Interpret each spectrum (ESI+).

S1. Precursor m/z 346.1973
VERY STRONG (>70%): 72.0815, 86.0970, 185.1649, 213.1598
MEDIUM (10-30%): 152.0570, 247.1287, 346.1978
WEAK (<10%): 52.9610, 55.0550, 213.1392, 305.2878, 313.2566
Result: Likely formula C15H27N3O6 ([M+H]+, ion C15H28N3O6+). Class: Polypeptides. Estimated probability 0.96.
Possible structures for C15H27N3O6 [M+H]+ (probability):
Leu-Val-Asp, CC(C)CC(N)C(=O)NC(C(=O)NC(CC(=O)O)C(=O)O)C(C)C, p=0.30
Ile-Val-Asp, CCC(C)C(N)C(=O)NC(C(=O)NC(CC(=O)O)C(=O)O)C(C)C, p=0.10
something else, p=0.60
Peaks:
72.0815 C4H10N+
86.0970 C5H12N+
185.1649 C10H21N2O+ loss of C5H7NO5
213.1392 C14H17N2+ loss of CH11NO6
213.1598 C11H21N2O2+ loss of C4H7NO4
247.1287 C10H19N2O5+ loss of C5H9NO
346.1978 precursor

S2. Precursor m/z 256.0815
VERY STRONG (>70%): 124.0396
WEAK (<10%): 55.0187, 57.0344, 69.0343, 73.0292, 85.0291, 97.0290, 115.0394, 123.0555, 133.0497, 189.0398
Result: Likely ribosylnicotinic acid, O=C([O-])c1ccc[n+](C2OC(CO)C(O)C2O)c1 (C11H14NO6, [M]+). Class: Organooxygen compounds. Estimated probability 0.83.
Possible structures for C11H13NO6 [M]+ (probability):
ribosylnicotinic acid, O=C([O-])c1ccc[n+](C2OC(CO)C(O)C2O)c1, p=0.83
something else, p=0.17
Peaks:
124.0396 C6H6NO2+ (piece *[n+]1cccc(C(=O)[O-])c1)
133.0497 C5H9O4+ (piece *C1OC(CO)C(O)C1O)

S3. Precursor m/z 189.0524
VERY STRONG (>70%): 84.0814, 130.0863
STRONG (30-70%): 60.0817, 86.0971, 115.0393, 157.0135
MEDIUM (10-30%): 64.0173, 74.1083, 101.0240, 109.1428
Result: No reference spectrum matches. No formula scored well. Small ions: 157.0135 C6H5O5+, 115.0393 C5H7O3+, 101.0240 C4H5O3+.

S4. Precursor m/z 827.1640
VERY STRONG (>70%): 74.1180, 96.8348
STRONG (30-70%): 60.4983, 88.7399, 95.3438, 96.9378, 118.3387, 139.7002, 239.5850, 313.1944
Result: Ion formula probably C33H40KO22+. This ion alone may not settle the call. Much of the strong signal is not assigned to this ion.

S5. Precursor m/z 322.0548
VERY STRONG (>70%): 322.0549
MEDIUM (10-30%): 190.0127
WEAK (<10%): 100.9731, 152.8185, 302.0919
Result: Tentatively Guanosine, Nc1nc2c(ncn2C2OC(CO)C(O)C2O)c(=O)[nH]1 or a related isomer (C10H13N5O5, [M+K]+). This ion alone may not settle the call. Estimated probability 0.52.
Peaks:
190.0127 C5H5KN5O+ loss of C5H8O4
322.0549 precursor

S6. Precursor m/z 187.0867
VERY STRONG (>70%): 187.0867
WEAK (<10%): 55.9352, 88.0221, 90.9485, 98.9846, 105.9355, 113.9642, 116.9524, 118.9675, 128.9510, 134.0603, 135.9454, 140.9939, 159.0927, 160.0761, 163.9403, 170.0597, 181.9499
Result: Likely formula C11H10N2O ([M+H]+, ion C11H11N2O+).

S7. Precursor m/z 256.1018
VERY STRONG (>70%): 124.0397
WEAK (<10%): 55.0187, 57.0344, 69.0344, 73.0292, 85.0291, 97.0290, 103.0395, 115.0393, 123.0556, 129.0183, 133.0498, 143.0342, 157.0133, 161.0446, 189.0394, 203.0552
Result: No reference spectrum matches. No formula scored well. Small ions: 124.0397 C6H6NO2+.

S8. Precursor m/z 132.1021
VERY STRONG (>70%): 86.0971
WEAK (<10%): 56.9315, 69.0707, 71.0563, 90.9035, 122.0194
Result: Tentatively Leucine, CC(C)CC(N)C(=O)O or a related isomer (C6H13NO2, [M+H]+). Class: Carboxylic acids and derivatives. Estimated probability 0.55.
Possible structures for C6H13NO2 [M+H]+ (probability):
Leucine, CC(C)CC(N)C(=O)O, p=0.55
Isoleucine, CCC(C)C(N)C(=O)O, p=0.09
something else, p=0.36
Peaks:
69.0707 C5H9+ loss of CH5NO2
86.0971 C5H12N+ loss of CH2O2

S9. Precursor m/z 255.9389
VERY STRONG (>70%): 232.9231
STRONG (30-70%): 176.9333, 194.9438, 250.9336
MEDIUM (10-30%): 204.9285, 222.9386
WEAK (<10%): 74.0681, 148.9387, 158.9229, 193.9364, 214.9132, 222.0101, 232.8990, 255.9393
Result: Likely inorganic or metal-containing ion. Estimated probability 0.80.

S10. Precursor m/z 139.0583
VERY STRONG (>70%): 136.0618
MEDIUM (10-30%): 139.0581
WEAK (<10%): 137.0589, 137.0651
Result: Ion formula probably C7H8NO2+. What was isolated is the M+1 isotope of that ion.

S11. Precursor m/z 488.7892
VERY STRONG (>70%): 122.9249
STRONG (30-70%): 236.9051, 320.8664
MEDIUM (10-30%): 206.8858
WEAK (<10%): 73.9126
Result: Likely inorganic or metal-containing ion. Estimated probability 0.80.

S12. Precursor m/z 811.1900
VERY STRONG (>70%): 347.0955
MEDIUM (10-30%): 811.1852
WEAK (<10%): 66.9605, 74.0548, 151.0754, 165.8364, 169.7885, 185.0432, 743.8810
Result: Likely formula C33H40O22 ([M+Na]+, ion C33H40NaO22+). Class: Flavonoids. Estimated probability 0.72.
Possible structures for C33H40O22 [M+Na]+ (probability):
O=c1c(OC2OC(CO)C(OC3OC(CO)C(O)C(O)C3O)C(O)C2O)c(-c2ccc(O)c(O)c2)oc2cc(OC3OC(CO)C(O)C(O)C3O)cc(O)c12, p=0.11
O=c1c(OC2OC(CO)C(OC3OC(CO)C(O)C(O)C3O)C(O)C2O)c(-c2ccc(OC3OC(CO)C(O)C(O)C3O)c(O)c2)oc2cc(O)cc(O)c12, p=0.05
something else, p=0.84
Peaks:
151.0754 C9H11O2+
185.0432 C6H10NaO5+
347.0955 C12H20NaO10+
811.1852 precursor

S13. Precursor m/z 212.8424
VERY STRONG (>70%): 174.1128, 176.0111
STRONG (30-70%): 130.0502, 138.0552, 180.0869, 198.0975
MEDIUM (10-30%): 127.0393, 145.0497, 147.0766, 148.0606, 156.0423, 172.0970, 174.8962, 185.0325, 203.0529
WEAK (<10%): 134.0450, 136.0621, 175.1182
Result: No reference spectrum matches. No formula scored well.

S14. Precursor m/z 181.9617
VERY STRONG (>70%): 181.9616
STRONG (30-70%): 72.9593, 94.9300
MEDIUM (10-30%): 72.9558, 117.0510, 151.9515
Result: Likely inorganic or metal-containing ion. Estimated probability 0.65.

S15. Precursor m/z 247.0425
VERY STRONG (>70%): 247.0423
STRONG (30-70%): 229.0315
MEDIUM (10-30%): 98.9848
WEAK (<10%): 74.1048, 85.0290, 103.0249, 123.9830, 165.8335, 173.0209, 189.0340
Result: Ion formula C7H12NaO8+; adduct and structure open. This ion alone may not settle the call.

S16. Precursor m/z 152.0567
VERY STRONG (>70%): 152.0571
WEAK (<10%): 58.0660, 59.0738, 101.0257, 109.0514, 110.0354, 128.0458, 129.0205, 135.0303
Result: Ion formula C5H6N5O+; adduct and structure open.

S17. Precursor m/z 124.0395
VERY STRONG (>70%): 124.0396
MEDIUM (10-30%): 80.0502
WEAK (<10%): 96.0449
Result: [M+H]+ of C6H5NO2; best candidate, uncertain: nicotinic acid, O=C(O)c1cccnc1. Class: Pyridines and derivatives. Estimated probability 0.65.
Possible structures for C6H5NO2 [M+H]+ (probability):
nicotinic acid, O=C(O)c1cccnc1, p=0.65
Isonicotinic acid, O=C(O)c1ccncc1, p=0.18
something else, p=0.17
Peaks:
80.0502 C5H6N+ loss of CO2
96.0449 C5H6NO+ loss of CO
124.0396 precursor

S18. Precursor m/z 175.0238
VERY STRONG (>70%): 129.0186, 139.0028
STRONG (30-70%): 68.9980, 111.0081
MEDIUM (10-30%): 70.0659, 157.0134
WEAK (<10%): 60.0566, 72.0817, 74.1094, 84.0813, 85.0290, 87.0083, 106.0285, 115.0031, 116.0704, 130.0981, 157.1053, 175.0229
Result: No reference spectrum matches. No formula scored well. Losses from the precursor: H2O to 157.0134, 2 H2O to 139.0028, CH2O2 to 129.0186, CH2O2 + H2O to 111.0081. Small ions: 157.0134 C6H5O5+, 129.0186 C5H5O4+, 115.0031 C4H3O4+, 111.0081 C5H3O3+, 87.0083 C3H3O3+.

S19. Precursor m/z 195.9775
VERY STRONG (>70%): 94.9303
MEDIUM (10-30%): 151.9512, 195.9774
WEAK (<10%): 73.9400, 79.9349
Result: Likely inorganic or metal-containing ion. Estimated probability 0.65.

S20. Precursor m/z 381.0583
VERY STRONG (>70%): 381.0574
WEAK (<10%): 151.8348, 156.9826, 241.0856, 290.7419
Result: Ion formula C15H18KO9+; adduct and structure open. This ion alone may not settle the call.

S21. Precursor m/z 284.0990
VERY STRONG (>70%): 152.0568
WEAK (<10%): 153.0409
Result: Tentatively Guanosine, Nc1nc2c(ncn2C2OC(CO)C(O)C2O)c(=O)[nH]1 or a related isomer (C10H13N5O5, [M+H]+). Class: Purine nucleosides. Estimated probability 0.57.
Possible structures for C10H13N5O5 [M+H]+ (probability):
Guanosine, Nc1nc2c(ncn2C2OC(CO)C(O)C2O)c(=O)[nH]1, p=0.21
something else, p=0.79
Peaks:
152.0568 C5H6N5O+ loss of C5H8O4

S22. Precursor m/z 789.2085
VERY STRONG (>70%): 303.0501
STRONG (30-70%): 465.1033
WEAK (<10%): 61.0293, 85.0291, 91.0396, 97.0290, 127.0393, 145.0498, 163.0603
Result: Likely formula C33H40O22 ([M+H]+, ion C33H41O22+). Class: Flavonoids. Estimated probability 1.00.
Possible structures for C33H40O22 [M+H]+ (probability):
O=c1c(OC2OC(CO)C(O)C(O)C2OC2OC(CO)C(O)C(O)C2O)c(-c2ccc(O)c(O)c2)oc2cc(OC3OC(CO)C(O)C(O)C3O)cc(O)c12, p=0.07
O=c1c(OC2OC(CO)C(O)C(O)C2O)c(-c2ccc(O)c(O)c2)oc2cc(OC3OC(CO)C(OC4OC(CO)C(O)C(O)C4O)C(O)C3O)cc(O)c12, p=0.03
Quercetin 3-sophorotrioside, O=c1c(OC2OC(CO)C(O)C(O)C2OC2OC(CO)C(O)C(O)C2OC2OC(CO)C(O)C(O)C2O)c(-c2ccc(O)c(O)c2)oc2cc(O)cc(O)c12, p=0.03
something else, p=0.87
Peaks:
85.0291 C4H5O2+
303.0501 C15H11O7+
465.1033 C21H21O12+

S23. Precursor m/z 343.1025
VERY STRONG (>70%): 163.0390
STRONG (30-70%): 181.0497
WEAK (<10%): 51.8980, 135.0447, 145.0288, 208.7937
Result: Tentatively Caffeic acid hexoside, O=C(C=Cc1ccc(O)c(O)c1)OC1OC(CO)C(O)C(O)C1O or a related isomer (C15H18O9, [M+H]+). Class: Cinnamic acids and derivatives. Estimated probability 0.59.
Possible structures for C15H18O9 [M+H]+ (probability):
Caffeic acid hexoside, O=C(C=Cc1ccc(O)c(O)c1)OC1OC(CO)C(O)C(O)C1O, p=0.59
Caffeic acid 3-glucoside, O=C(O)C=Cc1ccc(O)c(OC2OC(CO)C(O)C(O)C2O)c1, p=0.04
something else, p=0.37
Peaks:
135.0447 C8H7O2+
145.0288 C9H5O2+ loss of C6H14O7
163.0390 C9H7O3+ loss of C6H12O6
181.0497 C9H9O4+ loss of C6H10O5

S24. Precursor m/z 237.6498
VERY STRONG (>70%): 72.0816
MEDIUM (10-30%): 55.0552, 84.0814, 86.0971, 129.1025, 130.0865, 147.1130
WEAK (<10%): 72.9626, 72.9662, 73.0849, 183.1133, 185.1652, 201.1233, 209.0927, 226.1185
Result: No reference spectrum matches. No formula scored well.

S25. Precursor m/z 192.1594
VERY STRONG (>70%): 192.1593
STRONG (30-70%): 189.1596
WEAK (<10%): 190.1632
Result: Ion formula C9H22NO3+; adduct and structure open. This scan alone may not settle the call.
